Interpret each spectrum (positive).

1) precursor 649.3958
strong (>30%): 451.3224 [C30H43O3+] 469.3404 [C23H49O9+] 487.3429 [C30H47O5+] 649.3937 [C36H57O10+ (precursor)]
medium (5-30%): 184.0761 189.1654 [C14H21+] 199.1470 [C15H19+] 357.2412 [C23H33O3+] 405.3122 452.3239 470.3423 471.3336 [C26H47O7+] 488.3415 631.3826 [C36H55O9+ loss of H2O]
Interpretation: Ion formula probably C36H57O10+. (p = 0.59). It comes off at 268 s.

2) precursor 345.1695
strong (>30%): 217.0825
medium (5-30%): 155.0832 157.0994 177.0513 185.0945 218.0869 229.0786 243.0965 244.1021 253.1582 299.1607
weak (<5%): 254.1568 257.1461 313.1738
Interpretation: The ion is C20H25O5+. A better scan would help confirm this. Some main peaks are unassigned, so the spectrum may be mixed. It comes off at 273 s.

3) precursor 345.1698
strong (>30%): 217.0855 [C13H13O3+]
medium (5-30%): 129.0680 133.0643 [C9H9O+] 157.0676 157.1027 159.0819 201.0904 [C13H13O2+] 215.1097 223.1284 229.0845 [C14H13O3+] 253.1567 313.1789 331.1856 345.1740 [C20H25O5+ (precursor)]
Interpretation: Ion C20H25O5+, likely [M+H]+ of C20H24O5; structure open. (p = 0.77). It comes off at 275 s.

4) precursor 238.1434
strong (>30%): 178.1223 [C11H16NO+ loss of C2H4O2]
medium (5-30%): 121.0871 [C5H13O3+] 126.0476 136.1102 148.0710 150.1281 [C10H16N+ loss of C3H4O3] 179.1265 238.1462 [C13H20NO3+ (precursor)]
weak (<5%): 119.0824 134.0354 136.0785 137.1096 149.0814 152.0500
Interpretation: Ion C13H20NO3+, likely [M+H]+ of C13H19NO3; structure open. A better scan would help confirm this. (p = 0.83). It comes off at 277 s.

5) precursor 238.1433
strong (>30%): 136.1099 178.1217 [C11H16NO+ loss of C2H4O2]
medium (5-30%): 109.0627 137.0934 137.1180 148.0748 [C9H10NO+ loss of C4H10O2] 149.0818 150.1249 179.1292 238.1444 [C13H20NO3+ (precursor)]
weak (<5%): 95.0835 119.0868 [C9H11+] 131.0272 148.0967
Interpretation: Ion C13H20NO3+, likely [M+H]+ of C13H19NO3; structure open. A better scan would help confirm this. (p = 0.82). It comes off at 278 s.

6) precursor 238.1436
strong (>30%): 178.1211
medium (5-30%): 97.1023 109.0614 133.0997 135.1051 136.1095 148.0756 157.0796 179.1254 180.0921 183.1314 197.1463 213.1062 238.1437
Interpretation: The ion is C13H20NO3+. A better scan would help confirm this. It comes off at 279 s.

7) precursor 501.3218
strong (>30%): 161.1314 [C12H17+] 173.1328 [C13H17+] 185.1292 189.1631 [C14H21+] 193.1212 [C12H17O2+] 199.1482 [C15H19+] 205.1549 219.1375 [C14H19O2+] 231.1397 [C15H19O2+] 245.1537 [C16H21O2+] 301.1747 347.1886 391.3035 499.3072
Interpretation: Ion formula probably C30H45O6+. (p = 0.74). It comes off at 295 s.

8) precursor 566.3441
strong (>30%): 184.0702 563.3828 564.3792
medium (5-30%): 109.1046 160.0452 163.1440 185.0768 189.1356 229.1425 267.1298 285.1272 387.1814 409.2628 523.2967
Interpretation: The ion is C27H53NO9P+. A better scan would help confirm this. It comes off at 297 s.

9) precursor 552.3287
strong (>30%): 184.0725 [C5H15NO4P+]
medium (5-30%): 104.1049 124.9986 185.0742 312.1168 423.2420
weak (<5%): 133.0874 176.0196 222.0853 256.0948 258.1111 368.1776 424.2519 552.3279 [C26H51NO9P+ (precursor)]
Interpretation: Ion formula probably C26H51NO9P+. (p = 0.81). It comes off at 300 s.

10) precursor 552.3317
strong (>30%): 184.0719 [C9H12O4+•]
medium (5-30%): 104.1057 184.0414 185.0756 464.2503
weak (<5%): 118.0761 158.1089 222.0958 [C8H16NO6+] 227.1810 [C17H23+] 282.0985 [C13H16NO6+] 283.1736 318.1680 [C11H29NO7P+] 355.1198 522.3514
Interpretation: Ion formula probably C26H51NO9P+. A better scan would help confirm this. (p = 0.78). It comes off at 301 s.

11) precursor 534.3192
strong (>30%): 184.0734 [C5H15NO4P+]
medium (5-30%): 95.0898 127.0970 147.1211 159.1167 [C12H15+] 159.1457 185.0801 [C9H13O4+] 186.1350 191.1096 209.1034 247.1720 250.1465 383.1553 531.2917
Interpretation: Ion formula probably C26H49NO8P+. Likely class: Glycerophospholipids. (p = 0.78). It comes off at 302 s.

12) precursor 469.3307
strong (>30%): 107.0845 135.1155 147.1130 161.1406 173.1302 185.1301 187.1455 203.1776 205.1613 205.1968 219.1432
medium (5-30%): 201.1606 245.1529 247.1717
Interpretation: The ion is C30H45O4+. Some main peaks are unassigned, so the spectrum may be mixed. It comes off at 315 s.

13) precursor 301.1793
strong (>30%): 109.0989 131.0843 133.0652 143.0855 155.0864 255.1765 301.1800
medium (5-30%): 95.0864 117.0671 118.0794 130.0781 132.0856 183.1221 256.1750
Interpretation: The ion is C19H25O3+. It comes off at 318 s.

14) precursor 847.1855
strong (>30%): 147.0441 [C9H7O2+] 148.0470 169.0282 437.1930 561.1382
medium (5-30%): 135.0779 [C7H12NaO+] 136.0792 184.0697 307.1669 [C19H24NaO2+] 355.1003 493.5499 584.8463 622.0181 847.1782 [C43H36NaO17+ (precursor)]
Interpretation: [M+Na]+ of C43H36O17; a weak lead is CC(=O)OC1C(COC(=O)C=Cc2ccc(O)cc2)OC(Oc2c(-c3ccc(O)cc3)oc3cc(O)cc(O)c3c2=O)C(OC(=O)C=Cc2ccc(O)cc2)C1OC(C)=O or something close to it. Likely class: Flavonoids. A better scan would help confirm this. (p = 0.52). It comes off at 323 s.
Ranked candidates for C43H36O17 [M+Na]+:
  CC(=O)OC1C(COC(=O)C=Cc2ccc(O)cc2)OC(Oc2c(-c3ccc(O)cc3)oc3cc(O)cc(O)c3c2=O)C(OC(=O)C=Cc2ccc(O)cc2)C1OC(C)=O 0.25
  CC(=O)OC1C(Oc2c(-c3ccc(O)cc3)oc3cc(O)cc(O)c3c2=O)OC(COC(=O)C=Cc2ccc(O)cc2)C(OC(=O)C=Cc2ccc(O)cc2)C1OC(C)=O 0.20
  CC(=O)OCC1OC(Oc2c(-c3ccc(O)cc3)oc3cc(O)cc(O)c3c2=O)C(OC(=O)C=Cc2ccc(O)cc2)C(OC(C)=O)C1OC(=O)C=Cc1ccc(O)cc1 0.08
  other 0.47

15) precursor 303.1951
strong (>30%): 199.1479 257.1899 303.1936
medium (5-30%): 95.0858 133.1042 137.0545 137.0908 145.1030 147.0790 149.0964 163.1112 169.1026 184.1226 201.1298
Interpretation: The ion is C19H27O3+. Some main peaks are unassigned, so the spectrum may be mixed. It comes off at 324 s.

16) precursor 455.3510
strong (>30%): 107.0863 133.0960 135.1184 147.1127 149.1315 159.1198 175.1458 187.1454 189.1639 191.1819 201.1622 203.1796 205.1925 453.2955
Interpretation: The ion is C30H47O3+. Some main peaks are unassigned, so the spectrum may be mixed. It comes off at 324 s.

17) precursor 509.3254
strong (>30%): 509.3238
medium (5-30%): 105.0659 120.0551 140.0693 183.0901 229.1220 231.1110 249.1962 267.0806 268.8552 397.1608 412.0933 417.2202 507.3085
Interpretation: Ion formula probably C30H46NaO5+. This ion alone may not settle the call. Some main peaks are unassigned, so the spectrum may be mixed. It comes off at 328 s.

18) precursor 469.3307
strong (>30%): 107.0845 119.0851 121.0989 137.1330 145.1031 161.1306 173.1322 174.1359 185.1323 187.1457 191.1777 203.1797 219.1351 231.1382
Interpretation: Ion formula probably C30H45O4+. It comes off at 332 s.

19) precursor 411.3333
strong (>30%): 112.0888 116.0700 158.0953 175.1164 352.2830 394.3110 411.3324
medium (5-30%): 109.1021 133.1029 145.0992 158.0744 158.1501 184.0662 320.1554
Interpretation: Ion C22H43N4O3+, likely [M+H]+ of C22H42N4O3; structure open. It comes off at 332 s.

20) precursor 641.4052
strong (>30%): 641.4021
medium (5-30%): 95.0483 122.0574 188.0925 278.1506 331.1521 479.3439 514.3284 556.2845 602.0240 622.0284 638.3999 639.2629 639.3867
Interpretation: Ion formula probably C36H58NaO8+. A better scan would help confirm this. It comes off at 342 s.

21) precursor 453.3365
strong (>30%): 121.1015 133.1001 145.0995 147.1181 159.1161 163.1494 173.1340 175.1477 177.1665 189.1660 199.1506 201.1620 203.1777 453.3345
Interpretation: The ion is C30H45O3+. A better scan would help confirm this. It comes off at 345 s.

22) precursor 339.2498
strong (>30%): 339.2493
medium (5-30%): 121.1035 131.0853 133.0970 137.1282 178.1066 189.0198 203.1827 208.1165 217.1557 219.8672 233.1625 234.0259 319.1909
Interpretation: The ion is C18H36NaO4+. This ion alone may not settle the call. It comes off at 347 s.

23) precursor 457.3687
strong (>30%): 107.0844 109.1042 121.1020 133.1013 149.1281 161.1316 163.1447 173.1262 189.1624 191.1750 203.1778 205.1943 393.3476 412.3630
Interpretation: The ion is C30H49O3+. Some main peaks are unassigned, so the spectrum may be mixed. It comes off at 352 s.

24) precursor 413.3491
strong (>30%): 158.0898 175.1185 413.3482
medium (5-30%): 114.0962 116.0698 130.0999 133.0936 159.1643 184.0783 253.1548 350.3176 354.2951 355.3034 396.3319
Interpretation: Ion C22H45N4O3+, likely [M+H]+ of C22H44N4O3; structure open. It comes off at 354 s.

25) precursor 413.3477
strong (>30%): 158.0941 175.1185 [C6H15N4O2+] 354.3032 [C21H40NO3+ loss of CH5N3] 413.3506 [C22H45N4O3+ (precursor)]
medium (5-30%): 109.0991 116.0686 130.0969 [C5H12N3O+] 159.0937 176.1172 [C10H14N3+] 184.0704 [C7H10N3O3+] 310.3066 355.3025 396.3255 [C22H42N3O3+ loss of NH3] 397.3337
Interpretation: [M+H]+ of C22H44N4O3; a weak lead is C16:0 N-Acyl Arginine, CCCCCCCCCCCCCCCC(=O)NC(CCCN=C(N)N)C(=O)O or something close to it. (p = 0.69). It comes off at 354 s.
Ranked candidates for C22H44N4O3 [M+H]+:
  C16:0 N-Acyl Arginine, CCCCCCCCCCCCCCCC(=O)NC(CCCN=C(N)N)C(=O)O 0.34
  CCCCCCCCCCCCCCCC(=O)N(CCCC(N)C(=O)O)C(=N)N 0.05
  other 0.61

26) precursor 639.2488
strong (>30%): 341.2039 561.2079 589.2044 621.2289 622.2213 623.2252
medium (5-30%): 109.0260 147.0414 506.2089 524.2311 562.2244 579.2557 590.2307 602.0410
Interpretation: Losses from the precursor: NH3 to 622.2213. It comes off at 365 s.

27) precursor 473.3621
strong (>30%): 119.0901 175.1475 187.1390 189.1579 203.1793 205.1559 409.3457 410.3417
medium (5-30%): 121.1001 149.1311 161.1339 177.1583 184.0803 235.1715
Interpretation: The ion is C30H49O4+. Some main peaks are unassigned, so the spectrum may be mixed. It comes off at 373 s.

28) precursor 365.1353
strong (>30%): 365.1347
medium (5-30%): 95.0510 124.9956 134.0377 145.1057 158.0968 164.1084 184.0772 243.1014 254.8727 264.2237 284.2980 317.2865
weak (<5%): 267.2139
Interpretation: The ion is C20H22NaO5+. This ion alone may not settle the call. It comes off at 375 s.

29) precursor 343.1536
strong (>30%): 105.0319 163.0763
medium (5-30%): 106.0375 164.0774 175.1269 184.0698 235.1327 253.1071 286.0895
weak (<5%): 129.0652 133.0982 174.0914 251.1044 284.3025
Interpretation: The ion is C20H23O5+. A better scan would help confirm this. Some main peaks are unassigned, so the spectrum may be mixed. It comes off at 376 s.

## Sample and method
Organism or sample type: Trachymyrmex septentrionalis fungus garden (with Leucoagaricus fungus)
Acquired on: maXis
Study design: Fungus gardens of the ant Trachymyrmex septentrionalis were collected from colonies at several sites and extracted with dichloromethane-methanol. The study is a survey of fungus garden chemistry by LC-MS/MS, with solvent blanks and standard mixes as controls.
Material: fungus garden
Latitude and longitude as deposited: 34.58 N, 78.45 W
Setting: North Carolina (colony collection site)
Health: healthy
Extract: dichloromethane-methanol 2:1
Method: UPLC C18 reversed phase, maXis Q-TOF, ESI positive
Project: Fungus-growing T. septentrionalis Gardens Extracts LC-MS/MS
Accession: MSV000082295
